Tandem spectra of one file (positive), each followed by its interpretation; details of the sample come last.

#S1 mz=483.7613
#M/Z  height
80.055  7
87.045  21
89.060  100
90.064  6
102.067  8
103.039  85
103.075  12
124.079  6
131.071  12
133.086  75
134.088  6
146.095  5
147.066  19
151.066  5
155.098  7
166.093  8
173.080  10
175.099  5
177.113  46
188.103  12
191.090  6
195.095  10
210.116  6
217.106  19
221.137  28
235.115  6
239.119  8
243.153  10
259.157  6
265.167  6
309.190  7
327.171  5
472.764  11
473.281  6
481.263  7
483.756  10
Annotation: By mass alone: 103.075 C5H11O2+, 103.039 C4H7O3+, 89.060 C4H9O2+, 87.045 C4H7O2+. Commonly read as 89.060 (polyethylene glycol unit), though other structures fit. Retention time: 212 s.

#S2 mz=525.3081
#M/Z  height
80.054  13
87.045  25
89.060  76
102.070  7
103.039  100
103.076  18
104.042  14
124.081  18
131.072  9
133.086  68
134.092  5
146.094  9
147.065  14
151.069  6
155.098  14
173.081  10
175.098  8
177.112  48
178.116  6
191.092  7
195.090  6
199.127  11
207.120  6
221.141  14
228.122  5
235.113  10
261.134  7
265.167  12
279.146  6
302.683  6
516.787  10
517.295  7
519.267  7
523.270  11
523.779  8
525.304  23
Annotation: By mass alone: 103.076 C5H11O2+, 103.039 C4H7O3+, 89.060 C4H9O2+, 87.045 C4H7O2+. Commonly read as 89.060 (polyethylene glycol unit), though other structures fit. Retention time: 218 s.

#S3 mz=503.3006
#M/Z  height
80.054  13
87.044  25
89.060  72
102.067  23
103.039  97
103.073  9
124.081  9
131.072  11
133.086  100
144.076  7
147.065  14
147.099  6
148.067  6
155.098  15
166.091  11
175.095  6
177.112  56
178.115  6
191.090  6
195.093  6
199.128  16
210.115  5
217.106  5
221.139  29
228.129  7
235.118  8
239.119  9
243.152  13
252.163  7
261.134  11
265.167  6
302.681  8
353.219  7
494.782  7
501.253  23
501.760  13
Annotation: By mass alone: 144.076 C5H10N3O2+, 103.039 C4H7O3+, 89.060 C4H9O2+, 87.044 C4H7O2+. Commonly read as 89.060 (polyethylene glycol unit), though other structures fit. Retention time: 215 s.

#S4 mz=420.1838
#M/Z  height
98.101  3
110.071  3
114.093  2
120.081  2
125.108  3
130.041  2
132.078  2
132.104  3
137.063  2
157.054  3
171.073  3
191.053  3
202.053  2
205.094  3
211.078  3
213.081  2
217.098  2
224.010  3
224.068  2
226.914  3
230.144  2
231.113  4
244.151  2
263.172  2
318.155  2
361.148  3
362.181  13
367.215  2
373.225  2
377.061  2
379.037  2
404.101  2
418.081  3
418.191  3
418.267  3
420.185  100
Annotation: Neutral losses: C6H8O6 to 244.151. By mass alone: 120.081 C8H10N+. Commonly read as 120.081 (phenylalanine immonium), though other structures fit. Retention time: 158 s.

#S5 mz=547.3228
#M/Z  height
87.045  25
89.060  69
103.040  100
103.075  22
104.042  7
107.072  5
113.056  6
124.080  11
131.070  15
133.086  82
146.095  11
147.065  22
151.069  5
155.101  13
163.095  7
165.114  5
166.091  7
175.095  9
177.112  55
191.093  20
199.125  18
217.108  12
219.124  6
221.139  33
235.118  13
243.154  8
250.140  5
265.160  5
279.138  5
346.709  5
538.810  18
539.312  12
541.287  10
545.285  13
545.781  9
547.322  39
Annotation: Ranked ion formulas (unconfirmed): C26H47N2O10+ (74% of fragment height). By mass alone: 146.095 C10H12N+, 103.040 C4H7O3+, 89.060 C4H9O2+, 87.045 C4H7O2+. Commonly read as 89.060 (polyethylene glycol unit), though other structures fit. Retention time: 220 s.

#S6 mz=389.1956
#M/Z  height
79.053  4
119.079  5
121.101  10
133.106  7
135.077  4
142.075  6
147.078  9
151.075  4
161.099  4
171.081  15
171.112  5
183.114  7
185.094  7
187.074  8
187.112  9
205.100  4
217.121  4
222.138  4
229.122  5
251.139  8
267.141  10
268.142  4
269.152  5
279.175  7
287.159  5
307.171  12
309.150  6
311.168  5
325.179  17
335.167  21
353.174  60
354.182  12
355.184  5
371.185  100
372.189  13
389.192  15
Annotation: Ion C22H29O6+, likely [M+H]+ of C22H28O6; structure open. Retention time: 216 s.
Peak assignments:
- 121.101: C9H13+
- 151.075: C9H11O2+
- 171.081: C12H11O+
- 187.074: C12H11O2+
- 187.112: C13H15O+
- 205.100: C16H13+ (loss of C6H16O6)
- 217.121: C14H17O2+ (loss of C8H12O4)
- 229.122: C15H17O2+ (loss of C7H12O4)
- 269.152: C18H21O2+ (loss of C4H8O4)
- 279.175: C20H23O+ (loss of C2H6O5)
- 309.150: C20H21O3+ (loss of C2H8O3)
- 325.179: C21H25O3+ (loss of CH2O2 + H2O)
- 353.174: C22H25O4+ (loss of 2 H2O)
- 354.182: C22H26O4+•
- 371.185: C22H27O5+ (loss of H2O)
- 389.192: precursor

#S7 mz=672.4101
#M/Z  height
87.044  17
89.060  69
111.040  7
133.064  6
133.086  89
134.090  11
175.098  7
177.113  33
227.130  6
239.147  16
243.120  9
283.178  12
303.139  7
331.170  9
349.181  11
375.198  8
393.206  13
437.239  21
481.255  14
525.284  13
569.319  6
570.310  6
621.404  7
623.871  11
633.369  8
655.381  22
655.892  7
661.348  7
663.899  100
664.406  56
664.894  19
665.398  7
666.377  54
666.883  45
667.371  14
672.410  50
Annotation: Neutral losses: NH3 to 655.381. By mass alone: 89.060 C4H9O2+, 87.044 C4H7O2+. Commonly read as 89.060 (polyethylene glycol unit), though other structures fit. Retention time: 215 s.

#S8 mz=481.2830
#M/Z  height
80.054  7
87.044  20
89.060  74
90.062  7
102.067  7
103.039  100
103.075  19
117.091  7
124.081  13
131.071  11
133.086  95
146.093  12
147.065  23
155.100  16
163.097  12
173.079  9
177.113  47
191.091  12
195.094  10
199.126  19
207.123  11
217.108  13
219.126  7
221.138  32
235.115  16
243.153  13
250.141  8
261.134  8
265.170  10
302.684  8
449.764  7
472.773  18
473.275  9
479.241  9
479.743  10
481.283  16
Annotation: By mass alone: 131.071 C6H11O3+, 117.091 C6H13O2+, 103.039 C4H7O3+, 89.060 C4H9O2+, 87.044 C4H7O2+. Commonly read as 89.060 (polyethylene glycol unit), though other structures fit. Retention time: 213 s.

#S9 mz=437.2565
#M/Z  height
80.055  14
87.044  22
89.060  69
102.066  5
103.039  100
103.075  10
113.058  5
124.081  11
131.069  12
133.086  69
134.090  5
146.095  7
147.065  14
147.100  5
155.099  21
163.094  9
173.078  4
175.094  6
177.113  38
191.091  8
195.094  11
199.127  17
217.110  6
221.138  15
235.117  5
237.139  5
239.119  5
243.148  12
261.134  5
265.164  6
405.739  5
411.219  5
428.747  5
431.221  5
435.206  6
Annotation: By mass alone: 103.075 C5H11O2+, 103.039 C4H7O3+, 89.060 C4H9O2+, 87.044 C4H7O2+. Commonly read as 89.060 (polyethylene glycol unit), though other structures fit. Retention time: 208 s.

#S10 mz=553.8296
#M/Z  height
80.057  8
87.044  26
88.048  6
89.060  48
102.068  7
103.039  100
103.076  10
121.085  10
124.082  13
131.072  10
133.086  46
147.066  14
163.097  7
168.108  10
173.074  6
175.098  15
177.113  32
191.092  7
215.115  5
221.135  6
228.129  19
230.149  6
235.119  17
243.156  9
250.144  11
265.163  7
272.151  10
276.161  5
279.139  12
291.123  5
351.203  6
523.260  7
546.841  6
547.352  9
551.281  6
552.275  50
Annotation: By mass alone: 121.085 C5H13O3+, 103.039 C4H7O3+, 89.060 C4H9O2+, 87.044 C4H7O2+. Commonly read as 89.060 (polyethylene glycol unit), though other structures fit. Retention time: 221 s.

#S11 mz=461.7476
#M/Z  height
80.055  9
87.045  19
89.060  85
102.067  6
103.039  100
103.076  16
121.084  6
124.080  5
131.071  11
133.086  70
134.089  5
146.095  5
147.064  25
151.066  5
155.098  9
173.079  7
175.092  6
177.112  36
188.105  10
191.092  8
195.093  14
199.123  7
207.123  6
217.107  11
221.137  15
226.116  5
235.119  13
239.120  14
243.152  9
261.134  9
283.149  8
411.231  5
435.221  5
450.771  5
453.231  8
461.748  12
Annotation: By mass alone: 103.076 C5H11O2+, 103.039 C4H7O3+, 89.060 C4H9O2+, 87.045 C4H7O2+. Commonly read as 89.060 (polyethylene glycol unit), though other structures fit. Retention time: 210 s.

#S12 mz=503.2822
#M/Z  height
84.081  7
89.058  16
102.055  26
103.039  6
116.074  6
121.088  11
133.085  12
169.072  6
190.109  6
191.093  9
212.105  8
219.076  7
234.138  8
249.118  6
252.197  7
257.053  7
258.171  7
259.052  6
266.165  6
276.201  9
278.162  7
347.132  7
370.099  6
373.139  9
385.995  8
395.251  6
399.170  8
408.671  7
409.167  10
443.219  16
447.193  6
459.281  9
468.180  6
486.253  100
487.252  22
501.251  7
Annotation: Neutral losses: NH3 to 486.253. By mass alone: 103.039 C4H7O3+, 102.055 C4H8NO2+, 84.081 C5H10N+. Retention time: 171 s.

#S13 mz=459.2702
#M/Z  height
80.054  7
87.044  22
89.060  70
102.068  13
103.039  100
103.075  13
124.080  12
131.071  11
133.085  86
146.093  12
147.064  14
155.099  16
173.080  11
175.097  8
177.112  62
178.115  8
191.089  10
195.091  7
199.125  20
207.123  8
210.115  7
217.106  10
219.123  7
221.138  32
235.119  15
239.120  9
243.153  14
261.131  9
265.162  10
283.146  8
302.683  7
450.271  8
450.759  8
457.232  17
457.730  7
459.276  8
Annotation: By mass alone: 131.071 C6H11O3+, 103.039 C4H7O3+, 89.060 C4H9O2+, 87.044 C4H7O2+. Commonly read as 89.060 (polyethylene glycol unit), though other structures fit. Retention time: 210 s.

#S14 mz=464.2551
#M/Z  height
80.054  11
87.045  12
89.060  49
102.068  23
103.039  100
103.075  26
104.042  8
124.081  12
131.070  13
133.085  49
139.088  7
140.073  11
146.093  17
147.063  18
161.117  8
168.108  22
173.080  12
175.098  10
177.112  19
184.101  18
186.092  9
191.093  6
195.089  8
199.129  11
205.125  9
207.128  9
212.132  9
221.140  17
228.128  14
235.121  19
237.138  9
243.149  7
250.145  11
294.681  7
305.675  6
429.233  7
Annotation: By mass alone: 161.117 C8H17O3+, 103.039 C4H7O3+, 89.060 C4H9O2+. Commonly read as 89.060 (polyethylene glycol unit), though other structures fit. Retention time: 212 s.

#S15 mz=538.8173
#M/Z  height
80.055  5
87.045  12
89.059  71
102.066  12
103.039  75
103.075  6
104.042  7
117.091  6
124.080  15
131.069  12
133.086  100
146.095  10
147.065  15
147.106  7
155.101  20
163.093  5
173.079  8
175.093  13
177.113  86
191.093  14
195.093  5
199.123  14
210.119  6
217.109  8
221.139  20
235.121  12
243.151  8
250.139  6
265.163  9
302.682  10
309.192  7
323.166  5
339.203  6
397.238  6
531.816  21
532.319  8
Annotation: By mass alone: 103.075 C5H11O2+, 103.039 C4H7O3+, 102.066 C3H8N3O+, 89.059 C4H9O2+, 87.045 C4H7O2+. Commonly read as 89.059 (polyethylene glycol unit), though other structures fit. Retention time: 219 s.

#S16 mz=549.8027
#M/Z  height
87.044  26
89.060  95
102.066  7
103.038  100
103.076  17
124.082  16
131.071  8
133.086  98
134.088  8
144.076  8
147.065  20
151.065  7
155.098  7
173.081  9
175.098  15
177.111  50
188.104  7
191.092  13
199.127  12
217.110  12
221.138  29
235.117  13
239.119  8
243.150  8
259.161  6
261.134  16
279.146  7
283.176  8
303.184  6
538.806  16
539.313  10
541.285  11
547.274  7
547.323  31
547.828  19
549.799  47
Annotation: By mass alone: 131.071 C6H11O3+, 103.038 C4H7O3+, 89.060 C4H9O2+, 87.044 C4H7O2+. Commonly read as 89.060 (polyethylene glycol unit), though other structures fit. Retention time: 219 s.

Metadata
Species: Homo sapiens
Instrument: maXis impact HD
Extract: 90% ethanol-water
Method: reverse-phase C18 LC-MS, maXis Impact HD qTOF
Material: stool (fecal swab)
Project: American Gut Phase 1 - Metabolomics
MassIVE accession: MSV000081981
